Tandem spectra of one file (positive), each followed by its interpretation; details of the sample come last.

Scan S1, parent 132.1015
55.9345,11
56.9434,9
58.0649,100 C3H8N+ (C3H6O2 lost)
59.0685,15
60.0791,10
65.0381,6 C5H5+ (CH9NO2 lost)
68.0371,6
77.0391,11
116.0641,4
-> Composition C6H14NO2+; not identified further. A better scan would help confirm this. (p = 0.98). RT 90 s.

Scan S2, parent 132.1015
53.0126,5
55.9353,6
56.9387,9
58.0652,100 C3H8N+ (C3H6O2 lost)
59.0694,20
65.0254,6
67.0516,4
72.9368,8
77.0391,20
-> C6H14NO2+; most likely C6H13NO2 as [M+H]+. No structure assigned. Likely class: Carboxylic acids and derivatives. (p = 0.70). RT 86 s.

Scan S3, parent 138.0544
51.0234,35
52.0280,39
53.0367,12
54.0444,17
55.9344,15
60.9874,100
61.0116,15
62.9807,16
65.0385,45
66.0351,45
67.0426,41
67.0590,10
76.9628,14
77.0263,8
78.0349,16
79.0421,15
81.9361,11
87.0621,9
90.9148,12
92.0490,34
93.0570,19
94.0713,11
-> Composition C7H8NO2+; not identified further. Much of the strong signal is not assigned to this ion. RT 84 s.

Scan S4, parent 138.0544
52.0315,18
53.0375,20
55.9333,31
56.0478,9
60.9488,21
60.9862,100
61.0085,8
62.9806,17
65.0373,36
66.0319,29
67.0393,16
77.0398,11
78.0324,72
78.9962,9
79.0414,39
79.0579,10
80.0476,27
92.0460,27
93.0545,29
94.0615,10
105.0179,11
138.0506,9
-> Composition C7H8NO2+; not identified further. A better scan would help confirm this. Much of the strong signal is not assigned to this ion. RT 91 s.

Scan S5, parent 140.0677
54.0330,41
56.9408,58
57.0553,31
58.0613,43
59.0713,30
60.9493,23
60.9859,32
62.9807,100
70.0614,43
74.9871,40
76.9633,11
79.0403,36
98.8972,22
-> Composition C5H11NNaO2+; not identified further. This ion alone may not settle the call. Much of the strong signal is not assigned to this ion. RT 91 s.

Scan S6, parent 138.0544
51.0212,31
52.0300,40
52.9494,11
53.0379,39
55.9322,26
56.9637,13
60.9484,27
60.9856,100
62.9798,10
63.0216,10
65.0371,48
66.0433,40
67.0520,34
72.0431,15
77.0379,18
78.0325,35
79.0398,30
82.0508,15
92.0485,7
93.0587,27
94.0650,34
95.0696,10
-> Composition C7H8NO2+; not identified further. A better scan would help confirm this. Much of the strong signal is not assigned to this ion. RT 82 s.

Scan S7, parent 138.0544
51.0237,7 C4H3+ (C3H5NO2 lost)
51.9403,16
52.0320,38
53.0403,22
55.9358,19
56.9335,10
60.9854,100
62.9495,5
62.9802,14
65.0383,28 C5H5+ (C2H3NO2 lost)
66.0323,18 C4H4N+ (C3H4O2 lost)
67.0414,9
74.9304,7
76.9614,5
78.0329,50 C5H4N+ (C2H4O2 lost)
79.0406,40
80.0523,6
80.9621,8
81.9384,16
92.0490,38 C6H6N+ (CH2O2 lost)
93.0599,22
94.0646,13 C6H8N+ (CO2 lost)
-> Composition C7H8NO2+; not identified further. Likely class: Pyridines and derivatives. (p = 1.00). RT 89 s.

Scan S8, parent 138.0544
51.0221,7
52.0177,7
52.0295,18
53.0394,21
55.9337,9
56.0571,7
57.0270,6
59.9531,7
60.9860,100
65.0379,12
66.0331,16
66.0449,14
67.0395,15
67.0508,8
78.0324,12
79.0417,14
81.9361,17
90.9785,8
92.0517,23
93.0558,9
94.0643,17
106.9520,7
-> Composition C7H8NO2+; not identified further. RT 82 s.

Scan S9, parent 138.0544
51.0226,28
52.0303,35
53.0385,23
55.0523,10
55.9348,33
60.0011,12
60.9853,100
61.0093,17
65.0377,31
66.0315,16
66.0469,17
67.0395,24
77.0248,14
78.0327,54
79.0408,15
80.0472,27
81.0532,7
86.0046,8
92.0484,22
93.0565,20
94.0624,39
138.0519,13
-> Composition C7H8NO2+; not identified further. RT 88 s.

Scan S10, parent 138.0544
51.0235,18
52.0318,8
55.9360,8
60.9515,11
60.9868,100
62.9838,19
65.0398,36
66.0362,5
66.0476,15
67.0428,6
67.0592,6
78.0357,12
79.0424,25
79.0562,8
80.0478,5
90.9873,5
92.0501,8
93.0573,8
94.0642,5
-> Composition C7H8NO2+; not identified further. Much of the strong signal is not assigned to this ion. RT 80 s.

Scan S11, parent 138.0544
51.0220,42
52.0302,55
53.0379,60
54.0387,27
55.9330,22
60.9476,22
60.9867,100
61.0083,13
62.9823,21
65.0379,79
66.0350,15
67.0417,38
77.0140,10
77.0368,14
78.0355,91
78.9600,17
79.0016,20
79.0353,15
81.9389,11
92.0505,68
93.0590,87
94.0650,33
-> Composition C7H8NO2+; not identified further. Much of the strong signal is not assigned to this ion. RT 84 s.

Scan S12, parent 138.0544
51.0226,52 C4H3+ (C3H5NO2 lost)
52.0306,23
53.0399,27 C4H5+ (C3H3NO2 lost)
55.9333,36
56.9649,5
59.9528,8
60.9497,21
60.9853,100
62.9808,20
65.0383,64 C5H5+ (C2H3NO2 lost)
66.0448,52
66.9598,9
67.0407,10
77.0255,8
78.0322,11
79.0444,15
80.0535,6
81.9356,10
83.9287,11
87.9575,9
92.0490,27 C6H6N+ (CH2O2 lost)
93.0587,13
-> Composition C7H8NO2+; not identified further. Likely class: Pyridines and derivatives. (p = 1.00). RT 79 s.

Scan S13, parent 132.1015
51.0241,7 C4H3+ (C2H11NO2 lost)
55.9338,12
58.0659,100 C3H8N+ (C3H6O2 lost)
58.0866,7
59.0725,11
60.0781,9
72.9396,6
77.0384,7
-> C6H14NO2+; most likely C6H13NO2 as [M+H]+. No structure assigned. Likely class: Carboxylic acids and derivatives. (p = 0.72). RT 80 s.

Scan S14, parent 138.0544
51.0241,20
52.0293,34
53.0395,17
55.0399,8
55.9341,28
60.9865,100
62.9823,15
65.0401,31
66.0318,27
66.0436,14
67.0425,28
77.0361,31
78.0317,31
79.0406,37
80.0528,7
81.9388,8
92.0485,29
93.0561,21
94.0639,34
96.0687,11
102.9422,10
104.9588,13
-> Composition C7H8NO2+; not identified further. A better scan would help confirm this. Much of the strong signal is not assigned to this ion. RT 85 s.

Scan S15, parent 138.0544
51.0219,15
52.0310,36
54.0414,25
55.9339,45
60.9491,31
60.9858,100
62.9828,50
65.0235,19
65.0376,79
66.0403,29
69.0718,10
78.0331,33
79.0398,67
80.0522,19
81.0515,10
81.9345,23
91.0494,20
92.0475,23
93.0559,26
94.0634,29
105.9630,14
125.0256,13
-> Composition C7H8NO2+; not identified further. A better scan would help confirm this. Much of the strong signal is not assigned to this ion. RT 86 s.

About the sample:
Species named by the depositors: Marine sponges, algae and tunicates
Study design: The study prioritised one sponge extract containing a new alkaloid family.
Material: marine sponge n-BuOH extract
Method: UPLC-QTOF MS/MS, Agilent 6545
Extract: n-BuOH partition of EtOH extract
Project: Marine Specimens Lab
